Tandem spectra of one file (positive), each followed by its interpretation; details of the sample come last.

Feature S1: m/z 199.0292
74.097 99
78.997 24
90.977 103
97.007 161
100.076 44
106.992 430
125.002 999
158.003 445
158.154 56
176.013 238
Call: Unassigned. Observed at 351 s.

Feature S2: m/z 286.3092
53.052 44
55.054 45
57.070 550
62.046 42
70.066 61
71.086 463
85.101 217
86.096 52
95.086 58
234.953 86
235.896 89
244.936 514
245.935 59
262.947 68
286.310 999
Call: Best ion formula, uncertain: C18H40NO+. This spectrum alone may not be enough to confirm it. Estimated probability 0.78. Observed at 357 s.

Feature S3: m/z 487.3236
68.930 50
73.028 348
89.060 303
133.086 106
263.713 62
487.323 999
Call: Best ion formula, uncertain: C29H44NO5+. The selected precursor is its M+1 isotope peak. Estimated probability 0.62. Observed at 370 s.

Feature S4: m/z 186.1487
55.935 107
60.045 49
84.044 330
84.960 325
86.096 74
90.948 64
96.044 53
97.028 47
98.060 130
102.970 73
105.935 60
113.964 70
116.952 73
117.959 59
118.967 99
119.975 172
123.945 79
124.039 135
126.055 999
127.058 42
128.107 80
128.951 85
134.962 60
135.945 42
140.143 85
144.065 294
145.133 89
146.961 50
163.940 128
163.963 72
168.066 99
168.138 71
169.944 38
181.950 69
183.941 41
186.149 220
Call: C10H20NO2+; most likely C10H19NO2 as [M+H]+. No structure assigned. Much of the strong signal is not assigned to this ion. Observed at 406 s.

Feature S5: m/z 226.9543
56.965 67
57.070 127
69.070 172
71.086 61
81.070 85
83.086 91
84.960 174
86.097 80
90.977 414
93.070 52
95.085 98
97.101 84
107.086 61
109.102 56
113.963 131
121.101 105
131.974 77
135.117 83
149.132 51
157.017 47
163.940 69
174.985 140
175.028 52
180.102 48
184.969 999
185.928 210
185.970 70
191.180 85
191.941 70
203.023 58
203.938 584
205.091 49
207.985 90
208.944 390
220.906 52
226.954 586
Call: Likely inorganic or metal-containing ion. Estimated probability 0.80. Observed at 407 s.

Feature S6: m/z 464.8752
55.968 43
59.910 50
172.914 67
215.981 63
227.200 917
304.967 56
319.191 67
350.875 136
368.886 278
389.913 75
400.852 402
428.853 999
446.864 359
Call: Likely inorganic or metal-containing ion. Estimated probability 0.80. Observed at 462 s.

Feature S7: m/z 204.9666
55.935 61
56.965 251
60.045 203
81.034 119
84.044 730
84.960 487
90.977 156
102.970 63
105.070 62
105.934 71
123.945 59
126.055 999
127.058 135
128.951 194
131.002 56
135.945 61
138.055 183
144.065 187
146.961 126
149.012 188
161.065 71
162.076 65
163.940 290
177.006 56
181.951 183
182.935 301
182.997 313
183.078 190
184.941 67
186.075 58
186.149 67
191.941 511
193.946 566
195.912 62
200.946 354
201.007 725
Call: Not annotated. Observed at 477 s.

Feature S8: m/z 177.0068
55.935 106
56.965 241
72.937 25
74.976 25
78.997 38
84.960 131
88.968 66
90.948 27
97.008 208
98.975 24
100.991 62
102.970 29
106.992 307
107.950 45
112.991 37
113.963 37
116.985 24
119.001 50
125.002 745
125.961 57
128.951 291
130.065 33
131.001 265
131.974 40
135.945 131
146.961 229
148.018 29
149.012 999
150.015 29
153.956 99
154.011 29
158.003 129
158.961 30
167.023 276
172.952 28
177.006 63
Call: Reads as iron adduct ion (FeC2H9N4O2+). Estimated probability 0.91. Observed at 492 s.

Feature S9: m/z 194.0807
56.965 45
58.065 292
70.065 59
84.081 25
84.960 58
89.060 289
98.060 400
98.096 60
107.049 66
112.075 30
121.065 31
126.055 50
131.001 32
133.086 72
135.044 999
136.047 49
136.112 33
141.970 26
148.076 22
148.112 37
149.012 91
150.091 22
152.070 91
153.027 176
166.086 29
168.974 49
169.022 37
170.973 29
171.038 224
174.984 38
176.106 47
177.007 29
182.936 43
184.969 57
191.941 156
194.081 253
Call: Best ion formula, uncertain: C10H12NO3+. This spectrum alone may not be enough to confirm it. Estimated probability 0.83. Observed at 510 s.

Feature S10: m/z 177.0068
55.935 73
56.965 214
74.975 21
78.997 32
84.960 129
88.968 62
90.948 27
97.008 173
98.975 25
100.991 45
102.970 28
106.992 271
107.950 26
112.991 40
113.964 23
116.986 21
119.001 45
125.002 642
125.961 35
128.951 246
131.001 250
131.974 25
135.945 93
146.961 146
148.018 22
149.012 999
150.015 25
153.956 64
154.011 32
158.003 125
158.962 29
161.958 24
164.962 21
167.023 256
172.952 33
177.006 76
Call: Reads as calcium adduct ion (CaC4H9O5+). Estimated probability 0.91. Observed at 536 s.

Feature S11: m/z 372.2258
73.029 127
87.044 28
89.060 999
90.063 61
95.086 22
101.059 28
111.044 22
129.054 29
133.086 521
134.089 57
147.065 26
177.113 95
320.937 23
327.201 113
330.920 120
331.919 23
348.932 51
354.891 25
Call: By mass alone: 89.060 C4H9O2+, 73.029 C3H5O2+. Observed at 560 s.

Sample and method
Mass spectrometer: Q Exactive
Study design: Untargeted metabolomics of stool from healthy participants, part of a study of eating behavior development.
Run type: blank
Method: C18 RP-UHPLC, Q Exactive, positive mode
Dataset: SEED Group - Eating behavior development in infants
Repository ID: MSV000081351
